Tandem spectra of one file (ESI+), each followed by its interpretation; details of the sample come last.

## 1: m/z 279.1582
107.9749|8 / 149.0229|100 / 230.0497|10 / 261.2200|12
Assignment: Likely formula C16H22O4 ([M+H]+, ion C16H23O4+). Class: Benzene and substituted derivatives. Observed at 0.4 min.
Structure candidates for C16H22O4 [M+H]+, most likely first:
  Diisobutyl phthalate, CC(C)COC(=O)c1ccccc1C(=O)OCC(C)C: 0.30
  Dibutyl phthalate, CCCCOC(=O)c1ccccc1C(=O)OCCCC: 0.07
  Octyl hydrogen phthalate, CCCCCCCCOC(=O)c1ccccc1C(=O)O: 0.06
  2-Methyl butyl propyl phthalate, CCCOC(=O)c1ccccc1C(=O)OCC(C)CC: 0.03
  something else: 0.54
Peaks:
  m/z 149.0229 C8H5O3+ (C8H18O lost)

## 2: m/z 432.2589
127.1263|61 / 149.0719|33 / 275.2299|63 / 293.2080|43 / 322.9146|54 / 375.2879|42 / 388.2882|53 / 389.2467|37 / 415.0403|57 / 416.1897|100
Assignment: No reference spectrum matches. Formula: undetermined. Observed at 0.7 min.

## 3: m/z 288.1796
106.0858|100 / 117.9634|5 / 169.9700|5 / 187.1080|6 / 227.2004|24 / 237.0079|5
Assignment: Best ion formula, uncertain: C14H26NO5+. Observed at 1.0 min.
Peaks:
  m/z 106.0858 C4H12NO2+ (C10H14O3 lost)

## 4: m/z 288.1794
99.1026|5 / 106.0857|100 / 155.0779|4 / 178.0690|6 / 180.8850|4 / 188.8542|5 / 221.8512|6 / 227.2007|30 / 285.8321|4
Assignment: Composition C14H26NO5+; not identified further. A better scan would help confirm this. Observed at 2.2 min.
Peaks:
  m/z 106.0857 C4H12NO2+ (C10H14O3 lost)

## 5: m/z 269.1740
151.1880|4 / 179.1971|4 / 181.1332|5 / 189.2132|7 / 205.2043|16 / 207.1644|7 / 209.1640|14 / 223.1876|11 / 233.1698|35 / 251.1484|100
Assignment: Composition C15H25O4+; not identified further. A better scan would help confirm this. Some main peaks are unassigned, so the spectrum may be mixed. Observed at 2.8 min.

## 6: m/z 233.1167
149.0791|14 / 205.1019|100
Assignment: Composition C14H17O3+; not identified further. A better scan would help confirm this. Some main peaks are unassigned, so the spectrum may be mixed. Observed at 2.8 min.

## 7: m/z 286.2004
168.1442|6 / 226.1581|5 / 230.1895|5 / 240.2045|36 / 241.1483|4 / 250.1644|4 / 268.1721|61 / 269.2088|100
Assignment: Composition C15H28NO4+; not identified further. A better scan would help confirm this. Some main peaks are unassigned, so the spectrum may be mixed. Observed at 2.8 min.

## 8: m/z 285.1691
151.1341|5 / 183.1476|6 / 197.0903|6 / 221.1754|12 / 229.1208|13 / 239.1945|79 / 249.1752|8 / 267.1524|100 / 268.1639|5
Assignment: Composition C15H25O5+; not identified further. A better scan would help confirm this. Some main peaks are unassigned, so the spectrum may be mixed. Observed at 2.8 min.

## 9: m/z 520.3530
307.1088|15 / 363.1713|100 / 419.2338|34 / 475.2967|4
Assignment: Likely formula C30H47O4P ([M+NH4]+, ion C30H51NO4P+). Observed at 2.9 min.
Structure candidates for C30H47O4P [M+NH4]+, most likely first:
  bis(2,4-ditert-butylphenyl) ethyl phosphate, CCOP(=O)(Oc1ccc(C(C)(C)C)cc1C(C)(C)C)Oc1ccc(C(C)(C)C)cc1C(C)(C)C: 0.43
  something else: 0.57
Peaks:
  m/z 307.1088 C16H20O4P+
  m/z 363.1713 C20H28O4P+ (C10H23N lost)
  m/z 419.2338 C24H36O4P+ (C6H15N lost)
  m/z 475.2967 C28H44O4P+ (C2H7N lost)

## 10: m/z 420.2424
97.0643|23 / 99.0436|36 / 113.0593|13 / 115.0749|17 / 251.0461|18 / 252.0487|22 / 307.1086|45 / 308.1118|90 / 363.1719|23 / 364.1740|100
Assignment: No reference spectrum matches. Formula: undetermined. Low-mass fragments fit 115.0749 C6H11O2+, 113.0593 C6H9O2+, 99.0436 C5H7O2+, 97.0643 C6H9O+. Observed at 3.1 min.

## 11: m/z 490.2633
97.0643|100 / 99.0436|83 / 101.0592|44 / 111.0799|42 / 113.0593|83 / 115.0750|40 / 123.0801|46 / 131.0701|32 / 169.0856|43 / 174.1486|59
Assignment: Best ion formula, uncertain: C23H40NO10+. Observed at 3.1 min.
Peaks:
  m/z 97.0643 C6H9O+
  m/z 99.0436 C5H7O2+
  m/z 101.0592 C5H9O2+
  m/z 111.0799 C7H11O+
  m/z 113.0593 C6H9O2+
  m/z 115.0750 C6H11O2+
  m/z 123.0801 C8H11O+
  m/z 131.0701 C6H11O3+
  m/z 169.0856 C9H13O3+
  m/z 174.1486 C9H20NO2+

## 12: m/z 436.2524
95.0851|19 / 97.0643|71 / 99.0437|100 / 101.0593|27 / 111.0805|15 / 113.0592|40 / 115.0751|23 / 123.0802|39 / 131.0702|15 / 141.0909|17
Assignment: Likely formula C20H34O9 ([M+NH4]+, ion C20H38NO9+). Observed at 3.1 min.
Peaks:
  m/z 95.0851 C7H11+
  m/z 97.0643 C6H9O+
  m/z 99.0437 C5H7O2+
  m/z 101.0593 C5H9O2+
  m/z 111.0805 C7H11O+
  m/z 113.0592 C6H9O2+
  m/z 115.0751 C6H11O2+
  m/z 123.0802 C8H11O+
  m/z 131.0702 C6H11O3+
  m/z 141.0909 C8H13O2+

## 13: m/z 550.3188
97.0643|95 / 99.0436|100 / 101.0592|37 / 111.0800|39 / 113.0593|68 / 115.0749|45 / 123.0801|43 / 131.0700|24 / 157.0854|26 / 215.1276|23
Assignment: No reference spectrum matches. Ranked ion formulas (unconfirmed): C26H48NO11+ 0.48. Low-mass fragments fit 157.0854 C8H13O3+, 131.0700 C6H11O3+, 123.0801 C8H11O+, 115.0749 C6H11O2+, 113.0593 C6H9O2+, 111.0800 C7H11O+, 101.0592 C5H9O2+, 99.0436 C5H7O2+, 97.0643 C6H9O+. Observed at 3.1 min.

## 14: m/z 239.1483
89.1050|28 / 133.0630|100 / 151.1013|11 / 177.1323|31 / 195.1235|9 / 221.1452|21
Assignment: Composition C10H23O6+; not identified further. A better scan would help confirm this. Some main peaks are unassigned, so the spectrum may be mixed. Observed at 3.2 min.

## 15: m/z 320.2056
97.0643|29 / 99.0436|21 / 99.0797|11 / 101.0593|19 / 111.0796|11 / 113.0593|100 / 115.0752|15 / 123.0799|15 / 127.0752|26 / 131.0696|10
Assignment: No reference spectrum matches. Ranked ion formulas (unconfirmed): C15H30NO6+ 0.80. Under C15H30NO6+: fragments: 131.0696 C6H11O3+, 127.0752 C7H11O2+, 123.0799 C8H11O+, 115.0752 C6H11O2+, 113.0593 C6H9O2+, 111.0796 C7H11O+, 101.0593 C5H9O2+, 99.0797 C6H11O+, 99.0436 C5H7O2+, 97.0643 C6H9O+. Observed at 3.3 min.

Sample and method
Sample origin: Homo sapiens
Mass spectrometer: LTQ Orbitrap Velos
Study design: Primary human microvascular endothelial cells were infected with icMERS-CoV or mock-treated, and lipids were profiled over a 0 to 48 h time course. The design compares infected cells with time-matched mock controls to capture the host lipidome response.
Sample: method: lipidomics, positive mode, HSS T3 column, LTQ Orbitrap Velos; extract: MPLEx chloroform phase (lipids); treatment: icMERS-CoV infection; material: primary human microvascular endothelial cells; time: 0 h
Project: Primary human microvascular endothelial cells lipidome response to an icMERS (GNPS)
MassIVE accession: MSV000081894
